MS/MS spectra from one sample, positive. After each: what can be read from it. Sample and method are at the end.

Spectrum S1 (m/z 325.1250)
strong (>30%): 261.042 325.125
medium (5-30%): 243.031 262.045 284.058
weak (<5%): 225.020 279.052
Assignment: Ion formula probably C14H22NaO7+. Another ion of the same compound would help confirm this. Some main peaks are unassigned, so the spectrum may be mixed. Retention 3.5 min.

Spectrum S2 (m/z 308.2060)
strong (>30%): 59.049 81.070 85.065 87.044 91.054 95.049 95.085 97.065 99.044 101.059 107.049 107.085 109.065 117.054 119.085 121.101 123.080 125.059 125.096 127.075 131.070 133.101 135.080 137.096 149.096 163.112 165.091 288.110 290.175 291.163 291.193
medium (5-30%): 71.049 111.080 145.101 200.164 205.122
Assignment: Ion formula probably C14H30NO6+. Another ion of the same compound would help confirm this. Retention 3.4 min.
Peaks: 205.122 C13H17O2+; 200.164 C11H22NO2+; 165.091 C10H13O2+; 163.112 C11H15O+; 149.096 C10H13O+; 145.101 C11H13+; 137.096 C9H13O+; 135.080 C9H11O+; 133.101 C10H13+; 131.070 C6H11O3+; 127.075 C7H11O2+; 125.096 C8H13O+; 125.059 C7H9O2+; 123.080 C8H11O+; 121.101 C9H13+; 119.085 C9H11+; 117.054 C5H9O3+; 111.080 C7H11O+; 109.065 C7H9O+; 107.085 C8H11+; 107.049 C7H7O+; 101.059 C5H9O2+; 99.044 C5H7O2+; 97.065 C6H9O+; 95.085 C7H11+; 95.049 C6H7O+; 91.054 C7H7+; 87.044 C4H7O2+; 85.065 C5H9O+; 81.070 C6H9+; 71.049 C4H7O+; 59.049 C3H7O+

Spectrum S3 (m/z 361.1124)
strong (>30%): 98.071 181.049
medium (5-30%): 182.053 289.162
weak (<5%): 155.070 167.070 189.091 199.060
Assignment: Ion C15H21O10+, likely [M+H]+ of C15H20O10; structure open. Retention 3.2 min.
Ranked candidates for C15H20O10 [M+H]+: 0.31 COc1cc(C(=O)OCC2OC(O)C(O)C(O)C2O)cc(OC)c1O; 0.03 COc1cc(C(=O)OC2C(O)OC(CO)C(O)C2O)cc(OC)c1O; 0.66 not listed
Peaks: 199.060 C9H11O5+; 189.091 C12H13O2+; 181.049 C9H9O4+; 155.070 C8H11O3+

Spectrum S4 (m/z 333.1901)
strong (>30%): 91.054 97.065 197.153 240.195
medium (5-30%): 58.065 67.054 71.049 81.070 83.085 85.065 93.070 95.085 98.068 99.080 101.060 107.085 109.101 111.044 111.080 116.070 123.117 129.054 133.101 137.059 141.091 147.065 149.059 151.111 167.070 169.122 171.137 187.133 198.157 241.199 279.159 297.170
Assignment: Ion C16H29O7+, likely [M+H]+ of C16H28O7; structure open. Retention 4.3 min.
Peaks: 297.170 C16H25O5+ loss of 2 H2O; 279.159 C16H23O4+ loss of 3 H2O; 197.153 C12H21O2+; 187.133 C10H19O3+; 171.137 C10H19O2+; 169.122 C10H17O2+; 167.070 C9H11O3+; 151.111 C10H15O+; 149.059 C9H9O2+; 147.065 C6H11O4+; 141.091 C8H13O2+; 137.059 C8H9O2+; 133.101 C10H13+; 129.054 C6H9O3+; 123.117 C9H15+; 111.080 C7H11O+; 111.044 C6H7O2+; 109.101 C8H13+; 107.085 C8H11+; 101.060 C5H9O2+; 99.080 C6H11O+; 97.065 C6H9O+; 95.085 C7H11+; 93.070 C7H9+; 91.054 C7H7+; 85.065 C5H9O+; 83.085 C6H11+; 81.070 C6H9+; 71.049 C4H7O+; 67.054 C5H7+

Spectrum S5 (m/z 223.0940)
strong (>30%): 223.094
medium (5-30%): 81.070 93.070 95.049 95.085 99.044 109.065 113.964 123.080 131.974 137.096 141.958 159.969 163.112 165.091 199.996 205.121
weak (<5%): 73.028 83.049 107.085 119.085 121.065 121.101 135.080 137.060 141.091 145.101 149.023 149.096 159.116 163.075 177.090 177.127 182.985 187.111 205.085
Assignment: Composition C10H16NaO4+; not identified further. Another ion of the same compound would help confirm this. Retention 3.2 min.
Peaks: 223.094 precursor; 165.091 C10H13O2+ loss of H3NaO2; 163.075 C10H11O2+ loss of H5NaO2; 149.096 C10H13O+ loss of H3NaO3; 141.091 C8H13O2+ loss of C2H3NaO2; 137.096 C9H13O+ loss of CH3NaO3; 137.060 C8H9O2+ loss of C2H7NaO2; 135.080 C9H11O+ loss of CH5NaO3; 123.080 C8H11O+; 121.101 C9H13+; 121.065 C8H9O+; 119.085 C9H11+; 109.065 C7H9O+; 107.085 C8H11+; 99.044 C5H7O2+; 95.085 C7H11+; 95.049 C6H7O+; 93.070 C7H9+; 83.049 C5H7O+; 81.070 C6H9+; 73.028 C3H5O2+

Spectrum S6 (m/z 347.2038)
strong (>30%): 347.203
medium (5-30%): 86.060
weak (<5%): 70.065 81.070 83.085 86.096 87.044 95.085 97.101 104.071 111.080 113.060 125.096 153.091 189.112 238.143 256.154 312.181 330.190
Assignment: Ion formula probably C15H32NaO7+. Another ion of the same compound would help confirm this. Retention 3.1 min.

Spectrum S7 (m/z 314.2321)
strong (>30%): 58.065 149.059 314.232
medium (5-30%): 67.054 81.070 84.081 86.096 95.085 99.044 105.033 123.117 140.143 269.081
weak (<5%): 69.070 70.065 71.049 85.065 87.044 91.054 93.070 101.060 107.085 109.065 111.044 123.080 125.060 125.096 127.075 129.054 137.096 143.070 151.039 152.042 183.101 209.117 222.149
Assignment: Ion formula probably C17H32NO4+. Retention 3.4 min.
Peaks: 314.232 precursor; 183.101 C10H15O3+; 151.039 C8H7O3+; 149.059 C9H9O2+; 143.070 C7H11O3+; 140.143 C9H18N+; 137.096 C9H13O+; 129.054 C6H9O3+; 127.075 C7H11O2+; 125.096 C8H13O+; 125.060 C7H9O2+; 123.117 C9H15+; 123.080 C8H11O+; 111.044 C6H7O2+; 109.065 C7H9O+; 107.085 C8H11+; 105.033 C7H5O+; 101.060 C5H9O2+; 99.044 C5H7O2+; 95.085 C7H11+; 93.070 C7H9+; 91.054 C7H7+; 87.044 C4H7O2+; 86.096 C5H12N+; 85.065 C5H9O+; 84.081 C5H10N+; 81.070 C6H9+; 71.049 C4H7O+; 70.065 C4H8N+; 69.070 C5H9+; 67.054 C5H7+; 58.065 C3H8N+

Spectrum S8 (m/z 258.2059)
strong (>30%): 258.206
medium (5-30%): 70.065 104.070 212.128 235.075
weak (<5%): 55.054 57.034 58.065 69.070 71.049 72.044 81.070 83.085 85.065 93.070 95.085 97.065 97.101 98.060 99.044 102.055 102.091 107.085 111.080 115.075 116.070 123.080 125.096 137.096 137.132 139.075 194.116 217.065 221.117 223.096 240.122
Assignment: Ion formula probably C14H28NO3+. Retention 2.9 min.
Peaks: 258.206 precursor; 139.075 C8H11O2+; 137.132 C10H17+; 137.096 C9H13O+; 125.096 C8H13O+; 123.080 C8H11O+; 116.070 C5H10NO2+; 115.075 C6H11O2+; 111.080 C7H11O+; 107.085 C8H11+; 104.070 C4H10NO2+; 102.091 C5H12NO+; 102.055 C4H8NO2+; 99.044 C5H7O2+; 98.060 C5H8NO+; 97.101 C7H13+; 97.065 C6H9O+; 95.085 C7H11+; 93.070 C7H9+; 85.065 C5H9O+; 83.085 C6H11+; 81.070 C6H9+; 72.044 C3H6NO+; 71.049 C4H7O+; 70.065 C4H8N+; 69.070 C5H9+; 58.065 C3H8N+; 57.034 C3H5O+; 55.054 C4H7+

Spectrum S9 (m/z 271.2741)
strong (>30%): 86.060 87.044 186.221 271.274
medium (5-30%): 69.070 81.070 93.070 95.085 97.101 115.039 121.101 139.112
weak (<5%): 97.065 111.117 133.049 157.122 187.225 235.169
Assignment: Ion formula probably C16H35N2O+. Retention 4.5 min.
Ranked candidates for C16H35N2O [M]+: 0.11 CCCCCCCCCC[N+](C)(C)CCNC(C)=O (in silico); 0.89 not listed
Peaks: 271.274 precursor; 186.221 C12H28N+ loss of C4H7NO; 139.112 C9H15O+; 121.101 C9H13+; 97.101 C7H13+; 97.065 C6H9O+; 95.085 C7H11+; 93.070 C7H9+; 86.060 C4H8NO+; 81.070 C6H9+; 69.070 C5H9+

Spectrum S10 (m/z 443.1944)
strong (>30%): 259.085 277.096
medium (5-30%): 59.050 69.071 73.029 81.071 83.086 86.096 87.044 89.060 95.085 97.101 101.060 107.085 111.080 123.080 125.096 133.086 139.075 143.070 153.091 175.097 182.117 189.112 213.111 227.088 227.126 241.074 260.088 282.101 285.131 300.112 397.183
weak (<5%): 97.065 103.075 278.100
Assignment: Low-mass fragments fit 143.070 C7H11O3+, 133.086 C6H13O3+, 125.096 C8H13O+, 123.080 C8H11O+, 111.080 C7H11O+, 107.085 C8H11+, 101.060 C5H9O2+, 97.101 C7H13+, 95.085 C7H11+, 89.060 C4H9O2+, 87.044 C4H7O2+, 86.096 C5H12N+. Possible markers: 89.060 (polyethylene glycol unit). Retention 3.9 min.

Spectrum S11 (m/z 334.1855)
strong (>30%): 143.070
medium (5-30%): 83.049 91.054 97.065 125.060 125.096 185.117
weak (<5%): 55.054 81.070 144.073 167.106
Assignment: Ion formula probably C15H28NO7+. Retention 3.8 min.
Peaks: 185.117 C10H17O3+; 143.070 C7H11O3+; 125.096 C8H13O+; 125.060 C7H9O2+; 97.065 C6H9O+; 91.054 C7H7+; 83.049 C5H7O+

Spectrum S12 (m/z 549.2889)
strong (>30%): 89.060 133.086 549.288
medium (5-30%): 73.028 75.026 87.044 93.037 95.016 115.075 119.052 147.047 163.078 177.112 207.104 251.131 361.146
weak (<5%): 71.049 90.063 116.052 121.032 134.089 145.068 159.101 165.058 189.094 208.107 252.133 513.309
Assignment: Tentatively O=C(CCCCCCC(=O)OCCOCCOCCOCCO)OCCOCCOCCOCCO (C24H46O12, [M+Na]+). Another ion of the same compound would help confirm this. Retention 4.0 min.
Peaks: 549.288 precursor; 361.146 C14H26NaO9+; 177.112 C8H17O4+; 159.101 C8H15O3+; 133.086 C6H13O3+; 115.075 C6H11O2+; 89.060 C4H9O2+; 87.044 C4H7O2+; 73.028 C3H5O2+; 71.049 C4H7O+

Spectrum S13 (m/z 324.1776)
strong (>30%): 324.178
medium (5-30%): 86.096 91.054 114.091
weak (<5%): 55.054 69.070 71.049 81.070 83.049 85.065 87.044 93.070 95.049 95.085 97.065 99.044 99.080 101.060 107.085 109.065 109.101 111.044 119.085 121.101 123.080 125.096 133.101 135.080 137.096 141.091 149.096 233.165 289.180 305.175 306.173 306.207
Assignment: Ion formula probably C15H27NNaO5+. Another ion of the same compound would help confirm this. Retention 4.2 min.
Peaks: 324.178 precursor; 149.096 C10H13O+; 141.091 C8H13O2+; 137.096 C9H13O+; 135.080 C9H11O+; 133.101 C10H13+; 125.096 C8H13O+; 123.080 C8H11O+; 121.101 C9H13+; 119.085 C9H11+; 114.091 C6H12NO+; 111.044 C6H7O2+; 109.101 C8H13+; 109.065 C7H9O+; 107.085 C8H11+; 101.060 C5H9O2+; 99.080 C6H11O+; 99.044 C5H7O2+; 97.065 C6H9O+; 95.085 C7H11+; 95.049 C6H7O+; 93.070 C7H9+; 91.054 C7H7+; 87.044 C4H7O2+; 86.096 C5H12N+; 85.065 C5H9O+; 83.049 C5H7O+; 81.070 C6H9+; 71.049 C4H7O+; 69.070 C5H9+; 55.054 C4H7+

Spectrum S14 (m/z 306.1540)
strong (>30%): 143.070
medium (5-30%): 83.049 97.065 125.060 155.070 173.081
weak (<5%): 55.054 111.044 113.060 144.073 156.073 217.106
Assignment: Ion C13H24NO7+, likely [M+NH4]+ of C13H20O7; structure open. Retention 3.0 min.
Peaks: 217.106 C10H17O5+ loss of C3H7NO2; 173.081 C8H13O4+; 155.070 C8H11O3+; 143.070 C7H11O3+; 125.060 C7H9O2+; 111.044 C6H7O2+; 97.065 C6H9O+; 83.049 C5H7O+

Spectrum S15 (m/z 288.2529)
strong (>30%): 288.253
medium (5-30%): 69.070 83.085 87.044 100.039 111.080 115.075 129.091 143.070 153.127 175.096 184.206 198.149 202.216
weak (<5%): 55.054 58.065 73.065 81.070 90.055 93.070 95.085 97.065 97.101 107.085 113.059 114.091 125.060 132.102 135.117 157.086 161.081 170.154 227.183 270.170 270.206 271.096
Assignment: Ion formula probably C16H34NO3+. Retention 4.3 min.
Peaks: 288.253 precursor; 202.216 C12H28NO+ loss of C4H6O2; 184.206 C12H26N+; 170.154 C10H20NO+; 157.086 C8H13O3+; 153.127 C10H17O+; 143.070 C7H11O3+; 135.117 C10H15+; 132.102 C6H14NO2+; 129.091 C7H13O2+; 125.060 C7H9O2+; 115.075 C6H11O2+; 114.091 C6H12NO+; 113.059 C6H9O2+; 111.080 C7H11O+; 107.085 C8H11+; 100.039 C4H6NO2+; 97.101 C7H13+; 97.065 C6H9O+; 95.085 C7H11+; 93.070 C7H9+; 90.055 C3H8NO2+; 87.044 C4H7O2+; 83.085 C6H11+; 81.070 C6H9+; 73.065 C4H9O+; 69.070 C5H9+; 58.065 C3H8N+; 55.054 C4H7+

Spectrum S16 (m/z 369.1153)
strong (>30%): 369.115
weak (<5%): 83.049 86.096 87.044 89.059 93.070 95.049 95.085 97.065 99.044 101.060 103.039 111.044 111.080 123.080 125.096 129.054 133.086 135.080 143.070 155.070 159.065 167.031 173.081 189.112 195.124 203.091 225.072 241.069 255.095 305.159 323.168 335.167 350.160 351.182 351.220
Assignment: Low-mass fragments fit 159.065 C7H11O4+, 155.070 C8H11O3+, 143.070 C7H11O3+, 135.080 C9H11O+, 133.086 C6H13O3+, 129.054 C6H9O3+, 125.096 C8H13O+, 123.080 C8H11O+, 111.080 C7H11O+, 111.044 C6H7O2+, 103.039 C4H7O3+, 101.060 C5H9O2+, 99.044 C5H7O2+, 97.065 C6H9O+, 95.085 C7H11+, 95.049 C6H7O+, 93.070 C7H9+, 89.059 C4H9O2+, 87.044 C4H7O2+, 86.096 C5H12N+, 83.049 C5H7O+. Possible markers: 133.086 (polyethylene glycol unit), 89.059 (polyethylene glycol unit), 86.096 (leucine or isoleucine immonium). Retention 3.0 min.

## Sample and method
Source given for the study: built environment
Instrument: Q Exactive
Run details: material: metal surface swab; method: C18 positive ESI Q Exactive Plus; extract: 50% ethanol; setting: research building; surface location: stair_handrail
Study: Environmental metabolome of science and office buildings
